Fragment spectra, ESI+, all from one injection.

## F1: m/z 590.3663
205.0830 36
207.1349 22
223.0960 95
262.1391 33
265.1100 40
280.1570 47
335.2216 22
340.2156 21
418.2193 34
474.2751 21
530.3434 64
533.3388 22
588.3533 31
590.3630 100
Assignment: Losses from the precursor: C2H4O2 to 530.3434. Elutes at 8.7 min.

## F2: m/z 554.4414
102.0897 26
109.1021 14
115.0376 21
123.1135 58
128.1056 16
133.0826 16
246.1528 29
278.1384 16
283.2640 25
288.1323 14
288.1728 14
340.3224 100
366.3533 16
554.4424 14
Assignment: Tentative composition C32H60NO6+. Some main peaks are unassigned, so the spectrum may be mixed. Elutes at 8.3 min.

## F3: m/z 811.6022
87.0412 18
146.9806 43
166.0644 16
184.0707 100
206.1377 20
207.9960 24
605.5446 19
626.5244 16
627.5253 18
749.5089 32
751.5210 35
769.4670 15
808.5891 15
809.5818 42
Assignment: Tentative composition C46H85NO8P+. The selected precursor is its M+1 isotope peak. Elutes at 11.9 min.

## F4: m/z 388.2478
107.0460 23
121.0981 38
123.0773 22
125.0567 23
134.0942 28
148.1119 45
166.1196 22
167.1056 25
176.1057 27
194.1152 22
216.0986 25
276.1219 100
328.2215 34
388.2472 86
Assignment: Small ions: 148.1119 C10H14N+. Elutes at 8.0 min.

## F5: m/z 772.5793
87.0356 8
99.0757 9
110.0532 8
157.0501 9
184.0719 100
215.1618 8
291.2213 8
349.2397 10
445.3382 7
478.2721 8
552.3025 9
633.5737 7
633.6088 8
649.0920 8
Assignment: Tentative composition C43H83NO8P+. (p = 0.57). Elutes at 7.6 min.
Assigned peaks: 157.0501 C7H9O4+; 184.0719 C5H15NO4P+; 215.1618 C12H23O3+

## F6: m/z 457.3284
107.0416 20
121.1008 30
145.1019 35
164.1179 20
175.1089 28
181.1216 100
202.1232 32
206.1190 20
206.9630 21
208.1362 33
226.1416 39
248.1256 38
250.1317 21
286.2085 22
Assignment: Small ions: 145.1019 C11H13+, 121.1008 C9H13+. Elutes at 7.9 min.

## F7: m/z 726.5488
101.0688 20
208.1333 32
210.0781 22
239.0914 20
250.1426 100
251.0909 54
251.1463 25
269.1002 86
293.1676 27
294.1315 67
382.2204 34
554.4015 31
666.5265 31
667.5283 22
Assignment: Losses from the precursor: C2H4O2 to 666.5265. Elutes at 11.2 min.

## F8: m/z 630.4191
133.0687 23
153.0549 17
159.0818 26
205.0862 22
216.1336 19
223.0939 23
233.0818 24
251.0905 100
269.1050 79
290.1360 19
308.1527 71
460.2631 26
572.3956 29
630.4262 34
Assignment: Tentative composition C33H60NO10+. Another ion of the same compound would help confirm this. (p = 0.71). Elutes at 9.0 min.
Assigned peaks: 153.0549 C8H9O3+; 205.0862 C12H13O3+; 223.0939 C12H15O4+; 233.0818 C13H13O4+; 251.0905 C13H15O5+; 290.1360 C16H20NO4+; 630.4262 precursor

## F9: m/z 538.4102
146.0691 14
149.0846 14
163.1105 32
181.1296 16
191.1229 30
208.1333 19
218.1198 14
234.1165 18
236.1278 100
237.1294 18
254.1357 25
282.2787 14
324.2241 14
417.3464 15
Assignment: Tentative composition C31H56NO6+. Elutes at 9.8 min.

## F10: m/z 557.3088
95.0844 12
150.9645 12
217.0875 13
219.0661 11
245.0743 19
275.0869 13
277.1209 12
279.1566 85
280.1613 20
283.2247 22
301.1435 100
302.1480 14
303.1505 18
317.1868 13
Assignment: Tentative composition C32H45O8+. Another ion of the same compound would help confirm this. (p = 0.59). Elutes at 7.3 min.
Assigned peaks: 95.0844 C7H11+; 219.0661 C12H11O4+; 277.1209 C19H17O2+; 279.1566 C16H23O4+; 283.2247 C17H31O3+; 301.1435 C18H21O4+; 317.1868 C23H25O+

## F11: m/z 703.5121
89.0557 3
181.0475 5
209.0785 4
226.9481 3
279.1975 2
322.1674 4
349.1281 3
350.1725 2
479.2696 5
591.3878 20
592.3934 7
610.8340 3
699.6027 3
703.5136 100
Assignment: Tentative composition C40H72NaO8+. Another ion of the same compound would help confirm this. (p = 0.59). Elutes at 12.7 min.
Assigned peaks: 591.3878 C32H56NaO8+; 703.5136 precursor

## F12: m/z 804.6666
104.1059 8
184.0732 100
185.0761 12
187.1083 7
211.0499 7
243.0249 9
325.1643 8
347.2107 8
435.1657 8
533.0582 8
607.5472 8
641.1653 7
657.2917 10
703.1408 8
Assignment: Tentative composition C45H92N2O7P+. Elutes at 6.6 min.

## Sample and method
Instrument: maXis
Study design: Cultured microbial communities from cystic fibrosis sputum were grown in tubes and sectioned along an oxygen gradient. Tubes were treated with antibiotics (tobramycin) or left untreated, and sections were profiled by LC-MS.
Run type: blank
Data set: 3D WinCF Tubes
